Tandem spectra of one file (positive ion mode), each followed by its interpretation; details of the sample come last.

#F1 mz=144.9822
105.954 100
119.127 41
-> Best ion formula, uncertain: C5H2N2NaS+. This scan alone may not settle the call. Much of the strong signal is not assigned to this ion. Retention time: 797 s. CE 20.

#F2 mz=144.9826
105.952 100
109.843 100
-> Best ion formula, uncertain: C5H2N2NaS+. This scan alone may not settle the call. Much of the strong signal is not assigned to this ion. Retention time: 800 s. CE 20.

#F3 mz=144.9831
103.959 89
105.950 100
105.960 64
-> Best ion formula, uncertain: C5H2N2NaS+. This scan alone may not settle the call. Much of the strong signal is not assigned to this ion. Retention time: 789 s. CE 20.

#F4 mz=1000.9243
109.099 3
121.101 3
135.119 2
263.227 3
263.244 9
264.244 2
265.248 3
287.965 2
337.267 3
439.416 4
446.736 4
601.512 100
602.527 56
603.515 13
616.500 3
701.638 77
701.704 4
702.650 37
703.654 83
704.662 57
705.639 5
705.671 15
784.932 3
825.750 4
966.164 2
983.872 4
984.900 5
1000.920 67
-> The ion is C64H122NO6+. This scan alone may not settle the call. Retention time: 669 s. CE 20.

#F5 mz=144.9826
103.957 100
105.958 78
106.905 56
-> Best ion formula, uncertain: C5H2N2NaS+. This scan alone may not settle the call. Much of the strong signal is not assigned to this ion. Retention time: 800 s. CE 20.

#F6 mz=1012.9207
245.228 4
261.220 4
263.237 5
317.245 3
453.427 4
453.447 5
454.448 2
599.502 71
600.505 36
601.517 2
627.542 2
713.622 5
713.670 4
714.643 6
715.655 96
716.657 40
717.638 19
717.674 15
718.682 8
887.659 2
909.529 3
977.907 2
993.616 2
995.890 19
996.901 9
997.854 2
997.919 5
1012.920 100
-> The ion is C65H122NO6+. Retention time: 661 s. CE 20.

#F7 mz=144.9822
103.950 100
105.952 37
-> Best ion formula, uncertain: C5H2N2NaS+. This scan alone may not settle the call. Much of the strong signal is not assigned to this ion. Retention time: 791 s. CE 20.

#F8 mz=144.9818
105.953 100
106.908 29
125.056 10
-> Best ion formula, uncertain: C5H2N2NaS+. This scan alone may not settle the call. Much of the strong signal is not assigned to this ion. Retention time: 795 s. CE 20.

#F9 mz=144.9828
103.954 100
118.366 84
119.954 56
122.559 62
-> Best ion formula, uncertain: C5H2N2NaS+. This scan alone may not settle the call. Much of the strong signal is not assigned to this ion. Retention time: 792 s. CE 20.

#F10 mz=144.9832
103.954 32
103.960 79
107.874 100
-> Best ion formula, uncertain: C5H2N2NaS+. This scan alone may not settle the call. Much of the strong signal is not assigned to this ion. Retention time: 794 s. CE 20.

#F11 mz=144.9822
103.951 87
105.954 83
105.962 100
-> Likely inorganic or metal-containing ion. Estimated probability 0.80. Retention time: 797 s. CE 20.

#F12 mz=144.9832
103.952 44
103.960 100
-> Best ion formula, uncertain: C5H2N2NaS+. This scan alone may not settle the call. Much of the strong signal is not assigned to this ion. Retention time: 794 s. CE 20.

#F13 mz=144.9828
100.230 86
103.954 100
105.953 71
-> Best ion formula, uncertain: C5H2N2NaS+. This scan alone may not settle the call. Much of the strong signal is not assigned to this ion. Retention time: 796 s. CE 20.

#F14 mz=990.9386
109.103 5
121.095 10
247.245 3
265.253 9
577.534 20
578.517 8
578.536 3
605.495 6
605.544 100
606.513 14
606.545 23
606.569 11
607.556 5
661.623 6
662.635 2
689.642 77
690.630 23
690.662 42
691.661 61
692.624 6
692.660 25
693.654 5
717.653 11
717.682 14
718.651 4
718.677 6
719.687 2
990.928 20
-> The ion is C63H124NO6+. This scan alone may not settle the call. Retention time: 708 s. CE 20.

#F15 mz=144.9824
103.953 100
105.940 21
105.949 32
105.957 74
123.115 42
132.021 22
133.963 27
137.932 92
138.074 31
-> Best ion formula, uncertain: C5H2N2NaS+. This scan alone may not settle the call. Much of the strong signal is not assigned to this ion. Retention time: 797 s. CE 20.

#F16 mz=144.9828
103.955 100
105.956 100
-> Best ion formula, uncertain: C5H2N2NaS+. This scan alone may not settle the call. Much of the strong signal is not assigned to this ion. Retention time: 793 s. CE 20.

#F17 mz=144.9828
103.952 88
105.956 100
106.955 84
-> Likely inorganic or metal-containing ion. Estimated probability 0.80. Retention time: 792 s. CE 20.

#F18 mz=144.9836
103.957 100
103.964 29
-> Likely inorganic or metal-containing ion. Estimated probability 0.80. Retention time: 790 s. CE 20.

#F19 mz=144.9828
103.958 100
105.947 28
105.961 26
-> Best ion formula, uncertain: C5H2N2NaS+. This scan alone may not settle the call. Much of the strong signal is not assigned to this ion. Retention time: 796 s. CE 20.

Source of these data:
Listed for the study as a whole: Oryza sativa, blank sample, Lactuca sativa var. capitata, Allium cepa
MS platform: Waters Xevo G2 Q-Tof
This injection: cultivar: TK780; tissue: seed; biomaterial provider: National BioResource Project; organism: Glycine max
Dataset: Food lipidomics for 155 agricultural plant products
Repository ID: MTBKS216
